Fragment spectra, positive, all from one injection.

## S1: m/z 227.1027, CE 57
227.103 20 C10H15N2O4+ precursor
209.092 43 C10H13N2O3+ (H2O lost)
199.087 4
181.097 28 C9H13N2O2+ (CH2O2 lost)
154.065 2
125.071 4
98.060 1
84.045 33 C4H6NO+ (C6H9NO3 lost)
70.066 100 C4H8N+ (C6H7NO4 lost)
56.050 3
Assignment: [M+H]+ of C10H14N2O4; a weak lead is Cyclo(Pro-Glu), O=C(O)CCC1NC(=O)C2CCCN2C1=O or something close to it. Likely class: Carboxylic acids and derivatives. Observed at 85 s.
Structure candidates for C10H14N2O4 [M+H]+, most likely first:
Cyclo(Pro-Glu), O=C(O)CCC1NC(=O)C2CCCN2C1=O 0.63
CC(C(=O)O)N1CC(=O)N2CCCC2C1=O 0.04
not listed 0.33

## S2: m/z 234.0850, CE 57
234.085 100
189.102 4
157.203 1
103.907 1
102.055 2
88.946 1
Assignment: Tentative composition C9H13N3NaO3+. This ion alone may not settle the call. Observed at 87 s.

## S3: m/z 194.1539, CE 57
194.154 100 C12H20NO+ precursor
156.065 2
125.071 4
98.061 4 C5H8NO+ (C7H12 lost)
95.086 2 C7H11+ (C5H9NO lost)
93.070 2 C7H9+ (C5H11NO lost)
91.055 2 C7H7+ (C5H13NO lost)
84.081 2 C5H10N+ (C7H10O lost)
84.045 2 C4H6NO+ (C8H14 lost)
81.070 3 C6H9+ (C6H11NO lost)
79.055 3 C6H7+ (C6H13NO lost)
70.066 5 C4H8N+ (C8H12O lost)
67.055 3 C5H7+ (C7H13NO lost)
55.055 2 C4H7+ (C8H13NO lost)
Assignment: C12H20NO+; most likely C12H19NO as [M+H]+. No structure assigned. Observed at 88 s.
Structure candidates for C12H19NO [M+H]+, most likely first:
1-azatricyclo[7.3.1.05,13]tridecan-2-one, O=C1CCC2CCCC3CCCN1C32 0.15
4-methyl-9-azatricyclo[7.3.0.03,5]dodecan-8-one, CC1C2CCC(=O)N3CCCC3CC12 0.06
C=CCC1CCCC(=O)N2CCCC12 0.05
not listed 0.74

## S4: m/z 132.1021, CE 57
132.103 2 C6H14NO2+ precursor
128.562 1
119.268 1
104.479 1
103.257 1
86.097 100 C5H12N+ (CH2O2 lost)
69.070 7 C5H9+ (CH5NO2 lost)
53.167 1
Assignment: [M+H]+ of C6H13NO2; a weak lead is Isoleucine, CCC(C)C(N)C(=O)O or something close to it. Observed at 88 s.
Structure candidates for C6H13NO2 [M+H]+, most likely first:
Isoleucine, CCC(C)C(N)C(=O)O 0.53
Leucine, CC(C)CC(N)C(=O)O 0.09
Norleucine, CCCCC(N)C(=O)O 0.03
not listed 0.35

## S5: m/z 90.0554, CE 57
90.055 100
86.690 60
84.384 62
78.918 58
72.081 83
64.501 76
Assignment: Tentative composition C3H8NO2+. A better scan would help confirm this. Much of the strong signal is not assigned to this ion. Observed at 88 s.

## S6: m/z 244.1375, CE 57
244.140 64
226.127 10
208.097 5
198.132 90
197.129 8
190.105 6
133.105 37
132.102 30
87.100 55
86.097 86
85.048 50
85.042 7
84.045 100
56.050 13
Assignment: Composition C11H19N2O4+; not identified further. What was isolated is the M+1 isotope of that ion. Observed at 92 s.

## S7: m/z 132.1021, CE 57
116.045 1
86.097 100 C5H12N+ (CH2O2 lost)
69.070 5 C5H9+ (CH5NO2 lost)
56.050 1
Assignment: C6H14NO2+; most likely C6H13NO2 as [M+H]+. No structure assigned. Observed at 93 s.
Structure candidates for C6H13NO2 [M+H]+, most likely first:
Leucine, CC(C)CC(N)C(=O)O 0.34
Norleucine, CCCCC(N)C(=O)O 0.07
Isoleucine, CCC(C)C(N)C(=O)O 0.03
not listed 0.56

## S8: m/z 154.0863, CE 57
154.086 100 C8H12NO2+ precursor
136.076 27 C8H10NO+ (H2O lost)
126.103 5
126.092 3 C7H12NO+ (CO lost)
124.076 7 C7H10NO+ (CH2O lost)
109.053 6 C6H7NO+•
108.081 14 C7H10N+ (CH2O2 lost)
108.045 2
95.049 2
94.066 2
84.081 62 C5H10N+ (C3H2O2 lost)
80.050 4 C5H6N+ (C3H6O2 lost)
67.055 4 C5H7+ (C3H5NO2 lost)
56.050 4 C3H6N+ (C5H6O2 lost)
Assignment: C8H12NO2+; most likely C8H11NO2 as [M+H]+. No structure assigned. Observed at 93 s.

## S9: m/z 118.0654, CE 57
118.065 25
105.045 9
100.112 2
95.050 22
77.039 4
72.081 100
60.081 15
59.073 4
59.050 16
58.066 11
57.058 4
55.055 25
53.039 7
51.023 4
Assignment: Composition C8H8N+; not identified further. A better scan would help confirm this. Much of the strong signal is not assigned to this ion. The spectrum may be mixed. Observed at 93 s.

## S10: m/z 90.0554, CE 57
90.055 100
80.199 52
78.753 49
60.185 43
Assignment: Tentative composition C3H8NO2+. A better scan would help confirm this. Observed at 93 s.

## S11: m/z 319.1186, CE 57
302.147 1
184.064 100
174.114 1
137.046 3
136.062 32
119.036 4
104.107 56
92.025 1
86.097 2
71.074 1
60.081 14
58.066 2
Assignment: Small ions: 136.062 C5H6N5+, 104.107 C5H14NO+, 60.081 C3H10N+. Commonly read as 136.062 (protonated adenine), 104.107 (choline), though other structures fit. Formula: undetermined. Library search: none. Observed at 94 s.

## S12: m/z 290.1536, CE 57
290.152 6 C12H24N3O3S+ precursor
245.096 100 C10H17N2O3S+ (C2H7N lost)
181.097 69 C9H13N2O2+ (C3H11NOS lost)
148.946 7
141.081 5
125.071 39 C6H9N2O+ (C6H15NO2S lost)
104.990 6
91.055 6 C7H7+ (C5H17N3O3S lost)
84.045 8 C4H6NO+
70.066 39 C4H8N+
Assignment: Tentative composition C12H24N3O3S+. Observed at 94 s.

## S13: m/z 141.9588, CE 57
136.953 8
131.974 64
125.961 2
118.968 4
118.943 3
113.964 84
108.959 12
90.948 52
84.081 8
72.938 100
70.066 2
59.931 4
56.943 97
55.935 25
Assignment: Reads as inorganic or metal-containing ion. Observed at 95 s.

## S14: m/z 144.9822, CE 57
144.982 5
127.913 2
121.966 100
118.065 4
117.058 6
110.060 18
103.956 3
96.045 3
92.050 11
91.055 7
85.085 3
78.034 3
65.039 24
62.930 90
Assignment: Reads as inorganic or metal-containing ion. A better scan would help confirm this. Observed at 95 s.

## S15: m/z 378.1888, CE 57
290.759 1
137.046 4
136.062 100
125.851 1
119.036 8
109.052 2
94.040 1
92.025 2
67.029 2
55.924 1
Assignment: Tentative composition C18H29NNaO6+. This ion alone may not settle the call. Much of the strong signal is not assigned to this ion. Observed at 96 s.

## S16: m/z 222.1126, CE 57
222.112 17 C12H16NO3+ precursor
176.107 100 C11H14NO+ (CH2O2 lost)
158.097 23 C11H12N+ (CH2O2 + H2O lost)
143.073 7
132.081 3
130.065 3
119.073 24 C8H9N+•
118.065 19 C8H8N+ (C4H8O3 lost)
117.057 4
115.055 3
105.070 3
103.055 9 C8H7+ (C4H9NO3 lost)
91.055 17 C7H7+ (C5H9NO3 lost)
79.055 5 C6H7+ (C6H9NO3 lost)
Assignment: Tentatively 2-(2-oxopropylamino)-3-phenylpropanoic acid, CC(=O)CNC(Cc1ccccc1)C(=O)O (C12H15NO3, [M+H]+). Observed at 97 s.
Structure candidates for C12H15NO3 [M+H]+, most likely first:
2-(2-oxopropylamino)-3-phenylpropanoic acid, CC(=O)CNC(Cc1ccccc1)C(=O)O 0.65
not listed 0.35

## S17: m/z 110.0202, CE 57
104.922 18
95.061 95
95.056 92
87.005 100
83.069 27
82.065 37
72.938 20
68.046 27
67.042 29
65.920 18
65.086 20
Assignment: Reads as magnesium adduct ion (MgC2H4N3O+). A better scan would help confirm this. Observed at 97 s.

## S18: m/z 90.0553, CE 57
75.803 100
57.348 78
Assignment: Tentative composition C3H8NO2+. A better scan would help confirm this. Much of the strong signal is not assigned to this ion. Observed at 98 s.

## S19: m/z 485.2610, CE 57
243.134 100 C11H19N2O4+
243.104 1
225.124 4 C11H17N2O3+
197.129 25 C10H17N2O2+
141.066 1
132.102 25 C6H14NO2+
129.066 4 C5H9N2O2+
86.097 60 C5H12N+
84.045 60 C4H6NO+
69.070 2
56.050 9 C3H6N+
Assignment: Tentative composition C22H37N4O8+. Observed at 99 s.

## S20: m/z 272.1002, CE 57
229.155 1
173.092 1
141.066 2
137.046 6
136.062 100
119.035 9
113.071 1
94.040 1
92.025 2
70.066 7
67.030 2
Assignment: Small ions: 137.046 C5H5N4O+, 136.062 C5H6N5+, 119.035 C5H3N4+, 70.066 C4H8N+. Commonly read as 136.062 (protonated adenine), though other structures fit. Formula candidates: C10H18N5S2+ (83% of fragment height). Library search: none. Observed at 99 s.

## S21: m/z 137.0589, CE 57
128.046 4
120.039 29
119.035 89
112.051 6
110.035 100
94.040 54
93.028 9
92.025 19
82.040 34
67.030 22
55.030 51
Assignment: Small ions: 110.035 C4H4N3O+, 94.040 C4H4N3+, 92.025 C4H2N3+, 82.040 C3H4N3+, 67.030 C3H3N2+. Formula: undetermined. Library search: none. The spectrum may be mixed. Observed at 100 s.

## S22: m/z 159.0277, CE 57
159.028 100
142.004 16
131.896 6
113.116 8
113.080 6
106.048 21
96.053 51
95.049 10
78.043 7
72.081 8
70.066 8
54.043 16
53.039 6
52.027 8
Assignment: Composition C5H4N4NaO+; not identified further. This ion alone may not settle the call. Observed at 101 s.

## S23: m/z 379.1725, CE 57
254.902 1
225.213 2
137.046 100
136.062 5
119.036 5 C5H3N4+
110.035 8 C4H4N3O+
94.040 4 C4H4N3+
92.025 2
82.040 3
55.030 3
55.018 1
Assignment: Tentative composition C16H23N6O5+. Likely class: Purine nucleosides. Observed at 101 s.

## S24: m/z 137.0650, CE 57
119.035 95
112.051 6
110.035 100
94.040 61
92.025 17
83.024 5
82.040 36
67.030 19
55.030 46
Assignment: Tentative composition C5H6N5+. What was isolated is the M+1 isotope of that ion. The spectrum may be mixed. Observed at 101 s.

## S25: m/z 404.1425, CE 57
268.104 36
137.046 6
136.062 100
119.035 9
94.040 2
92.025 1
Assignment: Small ions: 137.046 C5H5N4O+, 136.062 C5H6N5+, 119.035 C5H3N4+. Commonly read as 136.062 (protonated adenine), though other structures fit. Formula candidates: C14H22N5O9+ (100% of fragment height). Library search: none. Observed at 101 s.

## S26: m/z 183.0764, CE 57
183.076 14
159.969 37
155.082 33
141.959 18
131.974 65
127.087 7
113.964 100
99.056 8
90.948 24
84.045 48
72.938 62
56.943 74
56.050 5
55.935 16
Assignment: Composition C8H11N2O3+; not identified further. This ion alone may not settle the call. Much of the strong signal is not assigned to this ion. The spectrum may be mixed. Observed at 102 s.

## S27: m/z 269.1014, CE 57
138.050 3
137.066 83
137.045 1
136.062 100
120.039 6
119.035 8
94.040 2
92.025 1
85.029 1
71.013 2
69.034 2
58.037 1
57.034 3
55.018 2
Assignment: Small ions: 136.062 C5H6N5+, 119.035 C5H3N4+. Commonly read as 136.062 (protonated adenine), though other structures fit. Formula: undetermined. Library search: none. The spectrum may be mixed. Observed at 102 s.

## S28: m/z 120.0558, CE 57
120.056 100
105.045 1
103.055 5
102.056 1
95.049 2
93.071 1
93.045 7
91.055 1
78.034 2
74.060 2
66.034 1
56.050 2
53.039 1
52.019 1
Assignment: C6H6N3+; most likely C6H5N3 as [M+H]+. No structure assigned. Observed at 102 s.

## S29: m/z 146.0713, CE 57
146.071 100 C8H8N3+ precursor
136.051 7
120.056 2 C6H6N3+ (C2H2 lost)
119.060 3 C7H7N2+ (HCN lost)
118.040 7 C6H4N3+ (C2H4 lost)
104.071 1
93.045 4 C5H5N2+ (C3H3N lost)
92.050 1 C6H6N+ (C2H2N2 lost)
91.029 1 C5H3N2+ (C3H5N lost)
82.029 1
69.070 1
66.034 2 C4H4N+ (C4H4N2 lost)
64.019 3 C4H2N+ (C4H6N2 lost)
56.050 1
Assignment: Tentative composition C8H8N3+. Observed at 103 s.
Structure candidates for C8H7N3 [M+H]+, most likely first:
4-ethenyl-7H-pyrrolo[2,3-d]pyrimidine, C=Cc1ncnc2[nH]ccc12 0.07
2-ethenyl-5H-pyrrolo[3,2-d]pyrimidine, C=Cc1ncc2[nH]ccc2n1 0.05
2-ethenyl-7H-pyrrolo[2,3-d]pyrimidine, C=Cc1ncc2cc[nH]c2n1 0.04
not listed 0.84

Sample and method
Acquired on: Thermo Q Exactive HF hybrid Orbitrap
Run type: medium control
Dose: 20 µM
Material: bacterial growth medium
Treatment: Palonosetronhydrochloride
Medium: Brain Heart Infusion
Dataset: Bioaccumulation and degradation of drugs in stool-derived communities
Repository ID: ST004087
